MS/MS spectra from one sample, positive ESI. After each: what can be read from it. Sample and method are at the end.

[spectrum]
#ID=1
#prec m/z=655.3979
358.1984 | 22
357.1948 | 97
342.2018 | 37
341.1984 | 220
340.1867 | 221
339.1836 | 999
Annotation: Best ion formula, uncertain: C40H56NaO6+. Observed at 4.5 min.

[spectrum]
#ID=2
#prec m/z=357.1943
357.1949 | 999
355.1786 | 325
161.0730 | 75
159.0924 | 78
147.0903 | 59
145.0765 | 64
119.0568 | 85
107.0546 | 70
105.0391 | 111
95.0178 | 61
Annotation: Small ions: 145.0765 C9H9N2+. Observed at 4.6 min.

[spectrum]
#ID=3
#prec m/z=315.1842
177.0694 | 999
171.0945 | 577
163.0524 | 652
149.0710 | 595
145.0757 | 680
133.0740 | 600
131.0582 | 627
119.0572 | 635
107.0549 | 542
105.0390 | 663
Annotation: Small ions: 145.0757 C9H9N2+. Observed at 4.6 min.

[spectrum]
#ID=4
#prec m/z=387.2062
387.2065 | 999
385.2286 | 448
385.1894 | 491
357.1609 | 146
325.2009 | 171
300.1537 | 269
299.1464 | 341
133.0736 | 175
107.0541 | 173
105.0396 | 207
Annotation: No confident match or formula. Observed at 4.7 min.

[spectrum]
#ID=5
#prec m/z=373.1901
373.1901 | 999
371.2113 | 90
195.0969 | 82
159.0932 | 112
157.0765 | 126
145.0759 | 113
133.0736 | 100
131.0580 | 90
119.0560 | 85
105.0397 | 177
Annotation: Small ions: 157.0765 C10H9N2+, 145.0759 C9H9N2+. Observed at 4.7 min.

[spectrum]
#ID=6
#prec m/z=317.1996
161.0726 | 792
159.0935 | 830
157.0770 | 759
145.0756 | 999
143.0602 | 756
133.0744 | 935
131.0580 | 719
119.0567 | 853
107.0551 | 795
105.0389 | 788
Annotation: Small ions: 145.0756 C9H9N2+, 143.0602 C9H7N2+. Observed at 4.7 min.

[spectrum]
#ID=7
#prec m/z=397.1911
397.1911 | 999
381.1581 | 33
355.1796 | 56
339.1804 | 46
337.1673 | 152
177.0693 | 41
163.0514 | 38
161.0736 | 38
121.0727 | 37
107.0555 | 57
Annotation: Mass differences fit C2H2O to 355.1796. Observed at 4.7 min.

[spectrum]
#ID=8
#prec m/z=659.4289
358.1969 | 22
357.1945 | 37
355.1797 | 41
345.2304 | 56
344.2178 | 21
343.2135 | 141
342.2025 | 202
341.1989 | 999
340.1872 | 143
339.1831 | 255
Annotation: Best ion formula, uncertain: C40H60NaO6+. Another ion of the same compound would help confirm this. Observed at 4.7 min.

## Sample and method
Organism: Sarcophyton glaucum
Mass spectrometer: maXis
Study design: Extracts of soft corals collected around an island in Indonesia were profiled by LC-MS/MS for molecular networking of diterpenoids such as cembranes. Samples are individual coral colonies plus reference samples, with no experimental intervention.
Run details: extract: dichloromethane-methanol (1:1); method: C18 reverse phase, ESI positive, maXis; setting: marine, 5-30 m depth; material: soft coral, dried
Data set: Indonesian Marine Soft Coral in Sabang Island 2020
